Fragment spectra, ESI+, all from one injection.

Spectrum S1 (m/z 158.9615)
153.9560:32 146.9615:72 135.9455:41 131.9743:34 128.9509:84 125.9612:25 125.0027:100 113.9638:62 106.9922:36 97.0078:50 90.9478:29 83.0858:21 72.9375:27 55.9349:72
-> Reads as inorganic or metal-containing ion. Retention time: 2.7 min.

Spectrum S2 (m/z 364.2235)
364.2186:8 347.2237:8 265.1541:12[C14H21N2O3+] 247.1446:14[C14H19N2O2+] 219.1494:50[C13H19N2O+] 204.0659:5[C11H10NO3+] 120.0809:100[C8H10N+] 86.0966:15[C5H12N+] 84.0810:11[C5H10N+] 72.0811:45[C4H10N+] 70.0655:15[C4H8N+]
-> [M+H]+ of C19H29N3O4; a weak lead is Val-Phe-Val, CC(C)C(N)C(=O)NC(Cc1ccccc1)C(=O)NC(C(=O)O)C(C)C or something close to it. Class: Polypeptides. Retention time: 2.7 min.
Possible structures for C19H29N3O4 [M+H]+ (probability): Phe-Val-Val, CC(C)C(NC(=O)C(NC(=O)C(N)Cc1ccccc1)C(C)C)C(=O)O (0.30); Val-Phe-Val, CC(C)C(N)C(=O)NC(Cc1ccccc1)C(=O)NC(C(=O)O)C(C)C (0.05); none of these (0.65)

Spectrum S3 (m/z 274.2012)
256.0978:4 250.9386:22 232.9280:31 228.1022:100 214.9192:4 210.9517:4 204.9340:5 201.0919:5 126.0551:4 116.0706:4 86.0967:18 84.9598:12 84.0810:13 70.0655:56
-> Composition C14H28NO4+; not identified further. A better scan would help confirm this. Retention time: 2.6 min.

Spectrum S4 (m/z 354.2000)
354.2000:100[C15H29N3NaO5+ (precursor)] 319.1295:21 259.1069:8 241.1161:48[C9H18N2NaO4+] 212.0924:9[C10H14NO4+] 198.0771:13[C9H12NO4+] 180.0659:14[C9H10NO3+] 166.0865:23[C9H12NO2+] 136.0756:16[C8H10NO+] 128.0318:10[C3H7NNaO3+] 124.0757:20[C7H10NO+] 86.0966:19[C5H12N+] 84.0810:12[C5H10N+] 70.0654:15[C4H8N+]
-> Ion C15H29N3NaO5+, likely [M+Na]+ of C15H29N3O5; structure open. Class: Carboxylic acids and derivatives. This ion alone may not settle the call. Retention time: 2.7 min.

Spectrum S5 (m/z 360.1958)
229.1560:18[C11H21N2O3+] 228.1347:14[C10H18N3O3+] 201.1428:18 200.1396:100[C9H18N3O2+] 183.1132:21[C9H15N2O2+] 155.1181:25[C8H15N2O+] 141.1025:15[C7H13N2O+] 132.1021:8[C6H14NO2+] 104.0528:8[C4H10NS+] 87.0998:8 86.0966:85[C5H12N+] 84.0809:8[C5H10N+] 72.0812:6[C4H10N+] 70.0655:21[C4H8N+]
-> [M+H]+ of C16H29N3O4S; a weak lead is Met-Pro-Ile, CCC(C)C(NC(=O)C1CCCN1C(=O)C(N)CCSC)C(=O)O or something close to it. Retention time: 2.6 min.
Possible structures for C16H29N3O4S [M+H]+ (probability): Met-Pro-Ile, CCC(C)C(NC(=O)C1CCCN1C(=O)C(N)CCSC)C(=O)O (0.23); none of these (0.77)

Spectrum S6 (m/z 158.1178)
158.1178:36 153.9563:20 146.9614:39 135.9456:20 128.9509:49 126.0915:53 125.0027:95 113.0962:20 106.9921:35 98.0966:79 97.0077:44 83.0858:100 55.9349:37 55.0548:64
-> Ion C8H16NO2+, likely [M+H]+ of C8H15NO2; structure open. Much of the strong signal is not assigned to this ion. Retention time: 2.7 min.

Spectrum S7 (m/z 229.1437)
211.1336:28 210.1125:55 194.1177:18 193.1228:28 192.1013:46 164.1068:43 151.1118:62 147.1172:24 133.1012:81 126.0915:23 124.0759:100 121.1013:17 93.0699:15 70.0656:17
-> Precursor loses H2O to 211.1336, 2 H2O to 193.1228. Small ions: 151.1118 C10H15O+, 121.1013 C9H13+, 93.0699 C7H9+, 70.0656 C4H8N+. Possible markers: 70.0656 (proline immonium). Formula: undetermined. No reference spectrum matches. Retention time: 2.7 min.

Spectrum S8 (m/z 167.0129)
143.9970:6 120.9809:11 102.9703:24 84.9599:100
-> Reads as inorganic or metal-containing ion. Retention time: 2.8 min.

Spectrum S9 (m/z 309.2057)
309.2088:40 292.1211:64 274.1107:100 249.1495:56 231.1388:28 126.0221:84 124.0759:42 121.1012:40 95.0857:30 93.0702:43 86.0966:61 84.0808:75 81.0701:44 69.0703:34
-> Small ions: 121.1012 C9H13+, 95.0857 C7H11+, 93.0702 C7H9+, 86.0966 C5H12N+, 84.0808 C5H10N+, 81.0701 C6H9+, 69.0703 C5H9+. Possible markers: 86.0966 (leucine or isoleucine immonium), 84.0808 (lysine or pipecolate immonium). Formula: undetermined. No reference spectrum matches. Retention time: 2.7 min.

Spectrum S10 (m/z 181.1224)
181.1216:7[C11H17O2+ (precursor)] 164.0706:30 163.1121:5[C11H15O+] 157.9744:5 136.0759:26 129.9790:11 122.1047:4 121.1013:100[C9H13+] 119.0856:8[C9H11+] 111.9685:17 93.0700:6[C7H9+]
-> Ion C11H17O2+, likely [M+H]+ of C11H16O2; structure open. A better scan would help confirm this. Retention time: 2.7 min.

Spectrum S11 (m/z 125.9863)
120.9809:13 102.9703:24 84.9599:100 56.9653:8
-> Probably not a sample metabolite as such: calcium adduct ion, CaC3H4NO2+. Retention time: 2.8 min.

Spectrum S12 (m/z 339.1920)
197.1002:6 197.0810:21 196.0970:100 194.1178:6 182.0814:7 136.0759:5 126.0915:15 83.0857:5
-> Ranked ion formulas (unconfirmed): C17H27N2O5+, score 0.63. Under C17H27N2O5+: fragment formulas: 197.0810 C10H13O4+, 196.0970 C10H14NO3+, 194.1178 C11H16NO2+, 182.0814 C9H12NO3+, 136.0759 C8H10NO+, 126.0915 C7H12NO+, 83.0857 C6H11+. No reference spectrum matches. Retention time: 2.8 min.

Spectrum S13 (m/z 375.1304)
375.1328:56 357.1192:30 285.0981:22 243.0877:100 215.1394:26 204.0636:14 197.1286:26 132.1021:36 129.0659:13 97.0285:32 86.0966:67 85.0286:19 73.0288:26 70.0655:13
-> Precursor loses H2O to 357.1192, C5H8O4 to 243.0877. Ranked ion formulas (unconfirmed): C17H19N4O6+, score 0.71. If right, neutral C17H18N4O6, [M+H]+. Under C17H19N4O6+: assigned ions: 357.1192 C17H17N4O5+, 285.0981 C14H13N4O3+, 243.0877 C12H11N4O2+, 129.0659 C5H9N2O2+, 97.0285 C5H5O2+, 86.0966 C5H12N+, 85.0286 C4H5O2+, 73.0288 C3H5O2+, 70.0655 C4H8N+. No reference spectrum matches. Retention time: 2.6 min.

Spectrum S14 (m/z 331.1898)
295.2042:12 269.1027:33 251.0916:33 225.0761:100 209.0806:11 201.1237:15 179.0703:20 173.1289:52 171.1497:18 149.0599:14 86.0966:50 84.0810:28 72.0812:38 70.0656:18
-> Small ions: 173.1289 C8H17N2O2+, 171.1497 C9H19N2O+, 86.0966 C5H12N+, 84.0810 C5H10N+, 72.0812 C4H10N+, 70.0656 C4H8N+. Possible markers: 86.0966 (leucine or isoleucine immonium), 84.0810 (lysine or pipecolate immonium), 70.0656 (proline immonium). Formula: undetermined. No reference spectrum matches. Retention time: 2.8 min.

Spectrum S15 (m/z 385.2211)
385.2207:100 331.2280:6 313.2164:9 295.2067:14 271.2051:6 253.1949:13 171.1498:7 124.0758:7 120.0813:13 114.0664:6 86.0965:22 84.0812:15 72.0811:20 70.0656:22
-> Small ions: 171.1498 C9H19N2O+, 124.0758 C7H10NO+, 120.0813 C8H10N+, 114.0664 C4H8N3O+, 86.0965 C5H12N+, 84.0812 C5H10N+, 72.0811 C4H10N+, 70.0656 C4H8N+. Possible markers: 120.0813 (phenylalanine immonium), 86.0965 (leucine or isoleucine immonium), 84.0812 (lysine or pipecolate immonium). Formula: undetermined. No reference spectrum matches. Retention time: 2.7 min.

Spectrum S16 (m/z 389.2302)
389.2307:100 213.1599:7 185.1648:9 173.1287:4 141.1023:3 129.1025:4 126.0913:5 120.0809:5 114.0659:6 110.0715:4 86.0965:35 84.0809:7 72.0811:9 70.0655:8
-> Small ions: 173.1287 C8H17N2O2+, 141.1023 C7H13N2O+, 129.1025 C6H13N2O+, 126.0913 C7H12NO+, 120.0809 C8H10N+, 114.0659 C4H8N3O+, 110.0715 C5H8N3+, 86.0965 C5H12N+, 84.0809 C5H10N+, 72.0811 C4H10N+, 70.0655 C4H8N+. Possible markers: 86.0965 (leucine or isoleucine immonium), 84.0809 (lysine or pipecolate immonium), 70.0655 (proline immonium). Formula: undetermined. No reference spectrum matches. Retention time: 2.8 min.

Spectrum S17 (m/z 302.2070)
171.1130:22[C8H15N2O2+] 162.0551:7[C9H8NO2+] 144.1217:4 143.1181:100[C7H15N2O+] 132.1020:12[C6H14NO2+] 86.0966:68[C5H12N+] 75.0556:12[C2H7N2O+]
-> [M+H]+ of C14H27N3O4; a weak lead is Gly-Leu-Ile, CCC(C)C(NC(=O)C(CC(C)C)NC(=O)CN)C(=O)O or something close to it. Retention time: 2.6 min.
Possible structures for C14H27N3O4 [M+H]+ (probability): Gly-Ile-Ile, CCC(C)C(NC(=O)C(NC(=O)CN)C(C)CC)C(=O)O (0.17); Gly-Leu-Ile, CCC(C)C(NC(=O)C(CC(C)C)NC(=O)CN)C(=O)O (0.05); Gly-Ile-Leu, CCC(C)C(NC(=O)CN)C(=O)NC(CC(C)C)C(=O)O (0.04); none of these (0.74)

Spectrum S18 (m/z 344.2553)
245.1859:6[C12H25N2O3+] 213.1600:24[C11H21N2O2+] 186.1687:4 185.1651:82[C10H21N2O+] 86.0966:100[C5H12N+] 72.0811:45[C4H10N+]
-> [M+H]+ of C17H33N3O4; a weak lead is Val-Leu-Ile, CCC(C)C(NC(=O)C(CC(C)C)NC(=O)C(N)C(C)C)C(=O)O or something close to it. Class: Polypeptides. Retention time: 2.8 min.
Possible structures for C17H33N3O4 [M+H]+ (probability): Val-Ile-Ile, CCC(C)C(NC(=O)C(NC(=O)C(N)C(C)C)C(C)CC)C(=O)O (0.06); Val-Ile-Leu, CCC(C)C(NC(=O)C(N)C(C)C)C(=O)NC(CC(C)C)C(=O)O (0.04); Val-Leu-Ile, CCC(C)C(NC(=O)C(CC(C)C)NC(=O)C(N)C(C)C)C(=O)O (0.03); none of these (0.87)

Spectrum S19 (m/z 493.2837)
493.2845:46[C28H37N4O4+ (precursor)] 351.1553:8 307.1306:8 265.1079:47[C15H13N4O+] 265.0816:10 155.1179:12[C8H15N2O+] 147.0768:9[C5H11N2O3+] 120.0810:29[C8H10N+] 110.0715:10[C5H8N3+] 86.0967:100[C5H12N+] 84.0811:39[C5H10N+] 84.0447:13[C4H6NO+] 72.0811:50[C4H10N+] 70.0656:51[C4H8N+]
-> Tentative composition C28H37N4O4+. A better scan would help confirm this. Retention time: 2.7 min.
Possible structures for C28H36N4O4 [M+H]+ (probability): O=C1C2c3cc(ccc3OC2c2ccc(O)cc2)C2CC(O)=NCCCN1CCCCNCCCN2 (0.26); O=C1CC2NCCCNCCCCN(CCCN1)C(=O)C=Cc1ccc(O)c(c1)Oc1ccc2cc1 (0.06); O=C1CC2NCCCNCCCCN(CCCN1)C(=O)C1c3c(cccc32)OC1c1ccc(O)cc1 (0.04); none of these (0.64)

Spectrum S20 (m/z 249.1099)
249.1098:74[C12H18NaO4+ (precursor)] 232.1414:4 232.0952:6 231.1383:47 213.1279:11 203.1432:14 196.1421:6 195.1380:16 177.1272:11 149.1325:5 136.1204:23 135.1170:100[C10H15+] 133.1015:11[C10H13+]
-> Ion C12H18NaO4+, likely [M+Na]+ of C12H18O4; structure open. This ion alone may not settle the call. Retention time: 2.7 min.

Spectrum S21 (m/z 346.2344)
215.1394:15[C10H19N2O3+] 188.1478:5 187.1443:100[C9H19N2O2+] 143.1180:5[C7H15N2O+] 142.1227:6[C8H16NO+] 101.0711:16[C4H9N2O+] 86.0966:21[C5H12N+] 84.0810:4[C5H10N+] 74.0604:6[C3H8NO+]
-> [M+H]+ of C16H31N3O5; a weak lead is Thr-Leu-Ile, CCC(C)C(NC(=O)C(CC(C)C)NC(=O)C(N)C(C)O)C(=O)O or something close to it. Class: Polypeptides. Retention time: 2.6 min.
Possible structures for C16H31N3O5 [M+H]+ (probability): Thr-Ile-Ile, CCC(C)C(NC(=O)C(NC(=O)C(N)C(C)O)C(C)CC)C(=O)O (0.13); Thr-Ile-Leu, CCC(C)C(NC(=O)C(N)C(C)O)C(=O)NC(CC(C)C)C(=O)O (0.07); Thr-Leu-Ile, CCC(C)C(NC(=O)C(CC(C)C)NC(=O)C(N)C(C)O)C(=O)O (0.05); none of these (0.75)

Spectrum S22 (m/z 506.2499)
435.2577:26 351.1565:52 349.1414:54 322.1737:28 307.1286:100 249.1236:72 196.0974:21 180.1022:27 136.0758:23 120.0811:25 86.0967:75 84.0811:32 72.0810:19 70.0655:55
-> Small ions: 136.0758 C8H10NO+, 120.0811 C8H10N+, 86.0967 C5H12N+, 84.0811 C5H10N+, 72.0810 C4H10N+, 70.0655 C4H8N+. Possible markers: 136.0758 (tyrosine immonium), 120.0811 (phenylalanine immonium), 86.0967 (leucine or isoleucine immonium). Formula: undetermined. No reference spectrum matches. Retention time: 2.8 min.

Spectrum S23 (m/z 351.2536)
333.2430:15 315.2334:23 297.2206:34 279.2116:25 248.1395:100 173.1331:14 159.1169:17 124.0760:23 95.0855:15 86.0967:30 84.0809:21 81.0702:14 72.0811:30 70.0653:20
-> Precursor loses H2O to 333.2430, 2 H2O to 315.2334. Small ions: 173.1331 C13H17+, 159.1169 C12H15+, 124.0760 C7H10NO+, 95.0855 C7H11+, 86.0967 C5H12N+, 84.0809 C5H10N+, 81.0702 C6H9+, 72.0811 C4H10N+, 70.0653 C4H8N+. Possible markers: 86.0967 (leucine or isoleucine immonium), 84.0809 (lysine or pipecolate immonium), 70.0653 (proline immonium). Formula: undetermined. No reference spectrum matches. Retention time: 2.8 min.

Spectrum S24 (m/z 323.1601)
182.0813:77[C9H12NO3+] 165.0742:4 164.0707:100[C9H10NO2+] 136.0758:11[C8H10NO+] 124.0758:21[C7H10NO+]
-> Tentative composition C16H23N2O5+. Retention time: 2.8 min.

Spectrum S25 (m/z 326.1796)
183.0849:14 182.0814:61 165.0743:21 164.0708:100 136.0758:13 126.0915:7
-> Small ions: 136.0758 C8H10NO+, 126.0915 C7H12NO+. Formula: undetermined. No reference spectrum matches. Retention time: 2.8 min.

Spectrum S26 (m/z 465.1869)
465.1875:100[C22H29N2O9+ (precursor)] 447.1765:52[C22H27N2O8+] 429.1663:50[C22H25N2O7+] 411.1552:48[C22H23N2O6+] 365.1506:22[C21H21N2O4+] 277.1173:45[C14H17N2O4+] 171.1135:37[C8H15N2O2+] 166.0867:26[C9H12NO2+] 143.1184:50[C7H15N2O+] 120.0809:43[C8H10N+] 86.0966:95[C5H12N+] 84.0810:38[C5H10N+] 72.0811:62[C4H10N+] 70.0655:44[C4H8N+]
-> Tentative composition C22H29N2O9+. Retention time: 2.7 min.

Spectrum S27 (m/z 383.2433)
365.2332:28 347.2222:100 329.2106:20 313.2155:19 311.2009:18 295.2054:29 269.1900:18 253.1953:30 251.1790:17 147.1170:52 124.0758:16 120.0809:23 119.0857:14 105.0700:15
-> Precursor loses H2O to 365.2332, 2 H2O to 347.2222. Small ions: 147.1170 C11H15+, 124.0758 C7H10NO+, 120.0809 C8H10N+, 119.0857 C9H11+, 105.0700 C8H9+. Possible markers: 120.0809 (phenylalanine immonium). Formula: undetermined. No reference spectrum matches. Retention time: 2.7 min.

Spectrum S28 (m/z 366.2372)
366.2370:100[C17H33N3NaO4+ (precursor)] 320.1976:4 253.1522:37[C11H22N2NaO3+] 171.1489:5[C9H19N2O+] 164.0688:9[C7H11NNaO2+] 154.0842:16[C6H13NNaO2+] 136.0758:6[C8H10NO+] 134.0271:5 120.0811:6[C8H10N+] 110.0715:8[C5H8N3+] 86.0966:11[C5H12N+] 84.0809:5[C5H10N+] 72.0811:17[C4H10N+] 70.0655:7[C4H8N+]
-> Ion C17H33N3NaO4+, likely [M+Na]+ of C17H33N3O4; structure open. Retention time: 2.8 min.

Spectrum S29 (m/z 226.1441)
194.1178:100[C11H16NO2+] 179.1067:12[C11H15O2+] 166.1229:12[C10H16NO+] 165.0913:12[C10H13O2+] 161.0964:10[C11H13O+] 152.1071:15[C9H14NO+] 138.1279:19[C9H16N+] 137.0961:11[C9H13O+] 133.1011:9[C10H13+] 126.0915:20[C7H12NO+] 124.1122:17[C8H14N+] 121.1012:20[C9H13+] 119.0857:35[C9H11+] 97.1013:9[C7H13+]
-> Tentative composition C12H20NO3+. Retention time: 2.7 min.
